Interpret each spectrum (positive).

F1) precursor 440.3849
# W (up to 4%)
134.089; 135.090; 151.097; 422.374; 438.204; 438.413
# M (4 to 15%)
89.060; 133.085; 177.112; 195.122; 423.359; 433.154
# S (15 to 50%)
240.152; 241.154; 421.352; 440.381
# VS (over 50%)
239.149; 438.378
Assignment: Ion formula probably C23H52NO6+. The selected precursor is its M+2 isotope peak. It comes off at 2.1 min.

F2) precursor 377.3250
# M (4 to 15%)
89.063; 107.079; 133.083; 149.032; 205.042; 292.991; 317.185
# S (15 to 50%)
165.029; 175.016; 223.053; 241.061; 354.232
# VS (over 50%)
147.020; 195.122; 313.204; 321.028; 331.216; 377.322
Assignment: Ion C21H45O5+, likely [M+H]+ of C21H44O5; structure open. It comes off at 2.2 min.

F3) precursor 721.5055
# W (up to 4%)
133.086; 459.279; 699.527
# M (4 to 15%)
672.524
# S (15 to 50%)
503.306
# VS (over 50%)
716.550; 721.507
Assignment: Ion formula probably C36H74NaO12+. Another ion of the same compound would help confirm this. It comes off at 2.2 min.

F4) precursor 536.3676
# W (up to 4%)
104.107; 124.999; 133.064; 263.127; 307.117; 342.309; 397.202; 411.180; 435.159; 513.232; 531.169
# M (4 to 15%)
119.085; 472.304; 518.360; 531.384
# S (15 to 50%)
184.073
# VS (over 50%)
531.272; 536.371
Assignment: The ion is C27H55NO7P+. It comes off at 2.2 min.

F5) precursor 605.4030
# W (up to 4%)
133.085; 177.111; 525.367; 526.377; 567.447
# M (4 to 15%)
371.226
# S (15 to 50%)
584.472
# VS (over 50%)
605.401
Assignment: Ion formula probably C30H62KO9+. Another ion of the same compound would help confirm this. It comes off at 2.4 min.

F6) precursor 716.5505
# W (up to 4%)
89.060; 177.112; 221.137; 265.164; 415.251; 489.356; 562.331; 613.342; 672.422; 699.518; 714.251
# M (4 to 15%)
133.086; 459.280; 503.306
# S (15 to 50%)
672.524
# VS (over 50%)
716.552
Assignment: Ion formula probably C36H78NO12+. It comes off at 2.2 min.
Annotated peaks: 716.552 = C36H78NO12+ precursor; 503.306 = C22H47O12+; 459.280 = C20H43O11+; 177.112 = C8H17O4+; 133.086 = C6H13O3+; 89.060 = C4H9O2+

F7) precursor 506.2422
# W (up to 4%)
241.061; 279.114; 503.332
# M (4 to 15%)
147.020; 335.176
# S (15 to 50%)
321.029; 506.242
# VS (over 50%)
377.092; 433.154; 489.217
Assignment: Ion C23H42NO7P2+, likely [M+NH4]+ of C23H38O7P2; structure open. It comes off at 2.1 min.
Annotated peaks: 506.242 = C23H42NO7P2+ precursor; 489.217 = C23H39O7P2+ (NH3 lost); 433.154 = C19H31O7P2+ (C4H11N lost); 377.092 = C15H23O7P2+; 321.029 = C11H15O7P2+; 147.020 = C5H8O3P+
Possible structures for C23H38O7P2 [M+NH4]+ (probability): 0.18 CC(C)(C)c1cc(C(C)(C)C)c(OP2OCC3(CO2)COP(=O)(O)OC3)c(C(C)(C)C)c1 (in silico); 0.82 something else

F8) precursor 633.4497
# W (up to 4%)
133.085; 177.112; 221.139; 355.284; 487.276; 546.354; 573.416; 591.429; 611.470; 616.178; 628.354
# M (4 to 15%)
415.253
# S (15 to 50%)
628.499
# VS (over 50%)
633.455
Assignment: Ion formula probably C32H66NaO10+. Another ion of the same compound would help confirm this. It comes off at 2.3 min.

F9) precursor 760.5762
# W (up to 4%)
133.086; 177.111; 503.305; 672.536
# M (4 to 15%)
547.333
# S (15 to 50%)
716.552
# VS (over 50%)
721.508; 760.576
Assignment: Ion formula probably C38H82NO13+. This scan alone may not settle the call. It comes off at 2.2 min.

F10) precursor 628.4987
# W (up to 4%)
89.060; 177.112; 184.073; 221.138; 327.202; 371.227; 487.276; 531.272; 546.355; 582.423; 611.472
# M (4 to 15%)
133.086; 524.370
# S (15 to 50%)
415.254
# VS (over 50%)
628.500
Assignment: Ion C32H70NO10+, likely [M+NH4]+ of C32H66O10; structure open. It comes off at 2.3 min.
Annotated peaks: 628.500 = C32H70NO10+ precursor; 611.472 = C32H67O10+ (NH3 lost); 415.254 = C18H39O10+; 371.227 = C16H35O9+; 221.138 = C10H21O5+; 184.073 = C9H12O4+•; 177.112 = C8H17O4+; 133.086 = C6H13O3+; 89.060 = C4H9O2+
Possible structures for C32H66O10 [M+NH4]+ (probability): 0.44 CCCCCCCCCCCCCCOCCOCCOCCOCCOCCOCCOCCOCCOCCO; 0.03 CCCCCCCCCCCCC(C)OCCOCCOCCOCCOCCOCCOCCOCCOCCO (in silico); 0.53 something else

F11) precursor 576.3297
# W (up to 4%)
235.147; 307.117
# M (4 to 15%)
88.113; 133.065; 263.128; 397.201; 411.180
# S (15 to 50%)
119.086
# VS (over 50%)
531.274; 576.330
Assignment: Mass differences fit C2H7N to 531.274. Low-mass fragments fit 119.086 C9H11+, 88.113 C5H14N+. Tentative formulas, best first: C28H51NO9P+ (score 0.36, explains 98%). It comes off at 2.1 min.

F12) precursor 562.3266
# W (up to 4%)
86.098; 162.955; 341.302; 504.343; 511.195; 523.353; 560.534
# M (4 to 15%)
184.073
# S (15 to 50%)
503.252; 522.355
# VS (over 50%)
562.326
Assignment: Probably LPC 18:0 or its isomer PC O-18:0, C26H54NO7P, as [M+K]+. Another ion of the same compound would help confirm this. It comes off at 2.2 min.
Annotated peaks: 562.326 = C26H54KNO7P+ precursor; 522.355 = C26H53NO7P+ (HK lost); 504.343 = C26H51NO6P+ (H3KO lost); 503.252 = C23H45KO7P+ (C3H9N lost); 162.955 = C2H5KO4P+

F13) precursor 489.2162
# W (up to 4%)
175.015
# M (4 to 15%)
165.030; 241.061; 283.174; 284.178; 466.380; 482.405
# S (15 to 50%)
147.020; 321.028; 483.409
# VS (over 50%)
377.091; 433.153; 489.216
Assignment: Ion formula probably C23H39O7P2+. Another ion of the same compound would help confirm this. It comes off at 2.2 min.
Annotated peaks: 489.216 = C23H39O7P2+ precursor; 433.153 = C19H31O7P2+ (C4H8 lost); 377.091 = C15H23O7P2+; 321.028 = C11H15O7P2+; 241.061 = C11H14O4P+; 147.020 = C5H8O3P+

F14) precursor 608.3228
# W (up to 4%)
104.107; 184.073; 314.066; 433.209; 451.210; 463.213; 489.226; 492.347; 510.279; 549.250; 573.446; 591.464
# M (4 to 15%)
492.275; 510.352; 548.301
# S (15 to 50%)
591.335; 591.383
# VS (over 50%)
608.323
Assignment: Mass differences fit C2H4O2 to 548.301. Low-mass fragments fit 104.107 C5H14NO+. It comes off at 2.1 min.

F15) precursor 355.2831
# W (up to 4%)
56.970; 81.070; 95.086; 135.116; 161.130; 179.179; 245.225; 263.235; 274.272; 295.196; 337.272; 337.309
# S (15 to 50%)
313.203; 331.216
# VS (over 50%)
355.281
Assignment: The ion is C19H40NaO4+. Another ion of the same compound would help confirm this. It comes off at 2.2 min.

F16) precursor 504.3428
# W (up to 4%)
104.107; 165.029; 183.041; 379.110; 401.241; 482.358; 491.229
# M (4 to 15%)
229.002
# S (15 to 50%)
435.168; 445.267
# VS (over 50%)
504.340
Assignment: Ion formula probably C24H52NNaO6P+. It comes off at 2.0 min.
Annotated peaks: 504.340 = C24H52NNaO6P+ precursor; 445.267 = C21H43NaO6P+ (C3H9N lost); 104.107 = C5H14NO+

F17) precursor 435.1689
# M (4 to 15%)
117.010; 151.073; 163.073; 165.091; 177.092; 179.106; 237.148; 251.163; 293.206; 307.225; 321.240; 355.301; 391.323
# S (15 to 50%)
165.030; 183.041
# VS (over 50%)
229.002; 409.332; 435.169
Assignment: Ion formula probably C19H33O7P2+. This scan alone may not settle the call. It comes off at 2.0 min.

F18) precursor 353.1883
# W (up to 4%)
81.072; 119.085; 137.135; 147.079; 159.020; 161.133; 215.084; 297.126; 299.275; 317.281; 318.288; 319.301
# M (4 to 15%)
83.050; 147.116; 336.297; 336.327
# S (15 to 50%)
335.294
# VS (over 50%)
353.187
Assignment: Low-mass fragments fit 161.133 C12H17+, 119.085 C9H11+, 83.050 C5H7O+. It comes off at 2.1 min.

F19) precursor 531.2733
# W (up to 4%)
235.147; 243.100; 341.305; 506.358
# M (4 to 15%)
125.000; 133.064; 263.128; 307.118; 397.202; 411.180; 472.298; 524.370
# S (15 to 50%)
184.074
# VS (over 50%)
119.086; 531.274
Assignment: Low-mass fragments fit 119.086 C9H11+. Tentative formulas, best first: C26H44O9P+ (score 0.35, explains 86%). It comes off at 2.2 min.

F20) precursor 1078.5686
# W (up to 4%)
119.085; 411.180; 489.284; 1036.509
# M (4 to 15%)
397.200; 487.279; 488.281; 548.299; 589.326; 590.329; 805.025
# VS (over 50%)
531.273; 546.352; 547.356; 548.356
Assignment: Ion formula probably C66H80NO12+. Another ion of the same compound would help confirm this. Much of the strong signal is not assigned to this ion. It comes off at 2.2 min.

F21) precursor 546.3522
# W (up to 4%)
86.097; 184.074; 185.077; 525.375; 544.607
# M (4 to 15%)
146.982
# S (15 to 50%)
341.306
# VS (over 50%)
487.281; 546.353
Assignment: Probably LPC 18:0, C26H54NO7P, as [M+Na]+. It comes off at 2.3 min.
Annotated peaks: 546.353 = C26H54NNaO7P+ precursor; 487.281 = C23H45NaO7P+ (C3H9N lost); 341.306 = C21H41O3+; 146.982 = C2H5NaO4P+

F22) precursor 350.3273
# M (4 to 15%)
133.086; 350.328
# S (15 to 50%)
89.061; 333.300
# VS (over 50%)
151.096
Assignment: [M+NH4]+ of C19H40O4; a weak lead is 2-[2-(2-tridecoxyethoxy)ethoxy]ethanol, CCCCCCCCCCCCCOCCOCCOCCO or something close to it. Likely class: Organooxygen compounds. It comes off at 2.3 min.
Annotated peaks: 350.328 = C19H44NO4+ precursor; 333.300 = C19H41O4+ (NH3 lost); 151.096 = C6H15O4+
Possible structures for C19H40O4 [M+NH4]+ (probability): 0.51 2-[2-(2-tridecoxyethoxy)ethoxy]ethanol, CCCCCCCCCCCCCOCCOCCOCCO; 0.49 something else

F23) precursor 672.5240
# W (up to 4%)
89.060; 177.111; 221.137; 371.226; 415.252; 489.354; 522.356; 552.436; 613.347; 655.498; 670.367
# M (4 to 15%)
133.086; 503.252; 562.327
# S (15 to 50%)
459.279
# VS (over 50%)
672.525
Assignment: Ion C34H74NO11+, likely [M+NH4]+ of C34H70O11; structure open. It comes off at 2.2 min.
Annotated peaks: 672.525 = C34H74NO11+ precursor; 655.498 = C34H71O11+ (NH3 lost); 459.279 = C20H43O11+; 415.252 = C18H39O10+; 221.137 = C10H21O5+; 177.111 = C8H17O4+; 133.086 = C6H13O3+; 89.060 = C4H9O2+
Possible structures for C34H70O11 [M+NH4]+ (probability): 0.35 CCCCCCCCCCCCCCOCCOCCOCCOCCOCCOCCOCCOCCOCCOCCO; 0.05 CCCCCCCCCCCCC(C)OCCOCCOCCOCCOCCOCCOCCOCCOCCOCCO (in silico); 0.60 something else

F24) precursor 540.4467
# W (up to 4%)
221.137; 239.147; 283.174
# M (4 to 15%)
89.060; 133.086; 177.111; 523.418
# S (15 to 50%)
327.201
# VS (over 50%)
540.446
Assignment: Ion C28H62NO8+, likely [M+NH4]+ of C28H58O8; structure open. It comes off at 2.5 min.
Annotated peaks: 540.446 = C28H62NO8+ precursor; 523.418 = C28H59O8+ (NH3 lost); 327.201 = C14H31O8+
Possible structures for C28H58O8 [M+NH4]+ (probability): 0.26 CCCCCCCCCCCCCCOCCOCCOCCOCCOCCOCCOCCO; 0.06 CCCCCCCCCCCCC(C)OCCOCCOCCOCCOCCOCCOCCO (in silico); 0.68 something else

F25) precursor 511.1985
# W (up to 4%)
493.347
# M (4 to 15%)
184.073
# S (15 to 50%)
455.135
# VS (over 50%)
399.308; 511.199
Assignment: Ion formula probably C23H38NaO7P2+. Another ion of the same compound would help confirm this. It comes off at 2.2 min.

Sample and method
Sample origin: Mus musculus
Study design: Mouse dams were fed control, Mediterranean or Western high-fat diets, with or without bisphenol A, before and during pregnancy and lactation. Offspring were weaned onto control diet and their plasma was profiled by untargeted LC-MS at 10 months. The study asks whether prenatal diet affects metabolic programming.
Time: 10 months
Treatment: maternal control diet, no BPA
Material: plasma
Data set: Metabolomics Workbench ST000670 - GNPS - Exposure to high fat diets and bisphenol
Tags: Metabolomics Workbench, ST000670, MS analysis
